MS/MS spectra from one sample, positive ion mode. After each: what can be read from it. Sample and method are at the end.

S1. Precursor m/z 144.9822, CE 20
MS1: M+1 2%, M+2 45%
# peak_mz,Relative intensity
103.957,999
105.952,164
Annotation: Best ion formula, uncertain: C5H2N2NaS+. This scan alone may not settle the call. Some main peaks are unassigned, so the spectrum may be mixed. Retention 789 s.

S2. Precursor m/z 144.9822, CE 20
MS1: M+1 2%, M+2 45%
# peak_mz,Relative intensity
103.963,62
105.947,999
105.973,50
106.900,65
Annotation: Best ion formula, uncertain: C5H2N2NaS+. Some main peaks are unassigned, so the spectrum may be mixed. Retention 789 s.

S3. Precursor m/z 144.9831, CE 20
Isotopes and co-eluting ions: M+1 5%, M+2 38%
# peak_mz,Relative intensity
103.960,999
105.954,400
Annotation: Best ion formula, uncertain: C5H2N2NaS+. This scan alone may not settle the call. Some main peaks are unassigned, so the spectrum may be mixed. Retention 789 s.

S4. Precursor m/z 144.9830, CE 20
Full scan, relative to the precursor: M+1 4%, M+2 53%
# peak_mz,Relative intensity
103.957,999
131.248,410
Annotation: Best ion formula, uncertain: C5H2N2NaS+. This scan alone may not settle the call. Some main peaks are unassigned, so the spectrum may be mixed. Retention 790 s.

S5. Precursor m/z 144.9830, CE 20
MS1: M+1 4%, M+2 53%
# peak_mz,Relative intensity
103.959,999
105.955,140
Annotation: Best ion formula, uncertain: C5H2N2NaS+. This scan alone may not settle the call. Some main peaks are unassigned, so the spectrum may be mixed. Retention 790 s.

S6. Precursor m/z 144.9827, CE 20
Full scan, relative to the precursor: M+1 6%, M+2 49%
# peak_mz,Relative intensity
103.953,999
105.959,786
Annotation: Best ion formula, uncertain: C5H2N2NaS+. This scan alone may not settle the call. Some main peaks are unassigned, so the spectrum may be mixed. Retention 791 s.

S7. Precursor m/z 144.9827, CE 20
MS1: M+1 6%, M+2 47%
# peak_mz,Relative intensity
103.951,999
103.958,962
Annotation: Best ion formula, uncertain: C5H2N2NaS+. This scan alone may not settle the call. Some main peaks are unassigned, so the spectrum may be mixed. Retention 792 s.

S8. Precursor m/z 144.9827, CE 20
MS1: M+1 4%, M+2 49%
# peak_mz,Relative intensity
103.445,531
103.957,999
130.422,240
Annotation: Best ion formula, uncertain: C5H2N2NaS+. This scan alone may not settle the call. Some main peaks are unassigned, so the spectrum may be mixed. Retention 792 s.

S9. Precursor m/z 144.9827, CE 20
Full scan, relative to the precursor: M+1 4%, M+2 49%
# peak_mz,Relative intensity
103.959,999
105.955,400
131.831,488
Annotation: Best ion formula, uncertain: C5H2N2NaS+. This scan alone may not settle the call. Some main peaks are unassigned, so the spectrum may be mixed. Retention 793 s.

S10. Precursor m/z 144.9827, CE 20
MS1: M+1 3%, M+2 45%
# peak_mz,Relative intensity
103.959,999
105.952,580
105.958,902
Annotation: Reads as inorganic or metal-containing ion. Retention 794 s.

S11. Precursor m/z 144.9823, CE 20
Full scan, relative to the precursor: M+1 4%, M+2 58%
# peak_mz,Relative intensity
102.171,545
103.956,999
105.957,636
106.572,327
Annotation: Best ion formula, uncertain: C5H2N2NaS+. This scan alone may not settle the call. Some main peaks are unassigned, so the spectrum may be mixed. Retention 794 s.

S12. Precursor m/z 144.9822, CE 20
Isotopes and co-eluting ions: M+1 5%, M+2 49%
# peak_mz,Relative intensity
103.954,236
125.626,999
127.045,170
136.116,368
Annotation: Best ion formula, uncertain: C5H2N2NaS+. This scan alone may not settle the call. Some main peaks are unassigned, so the spectrum may be mixed. Retention 795 s.

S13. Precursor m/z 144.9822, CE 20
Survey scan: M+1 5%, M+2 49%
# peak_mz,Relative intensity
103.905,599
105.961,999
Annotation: Best ion formula, uncertain: C5H2N2NaS+. This scan alone may not settle the call. Some main peaks are unassigned, so the spectrum may be mixed. Retention 795 s.

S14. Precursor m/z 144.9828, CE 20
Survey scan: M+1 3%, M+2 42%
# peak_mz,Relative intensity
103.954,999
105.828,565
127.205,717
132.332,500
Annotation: Best ion formula, uncertain: C5H2N2NaS+. This scan alone may not settle the call. Some main peaks are unassigned, so the spectrum may be mixed. Retention 796 s.

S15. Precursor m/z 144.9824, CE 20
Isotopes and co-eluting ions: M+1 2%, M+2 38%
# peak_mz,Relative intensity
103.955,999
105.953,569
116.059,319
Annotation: Best ion formula, uncertain: C5H2N2NaS+. This scan alone may not settle the call. Some main peaks are unassigned, so the spectrum may be mixed. Retention 796 s.

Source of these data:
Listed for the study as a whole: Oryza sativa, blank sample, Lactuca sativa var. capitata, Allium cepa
MS platform: Waters Xevo G2 Q-Tof
Run details: tissue: seed; cultivar: Enrei; organism: Glycine max
Data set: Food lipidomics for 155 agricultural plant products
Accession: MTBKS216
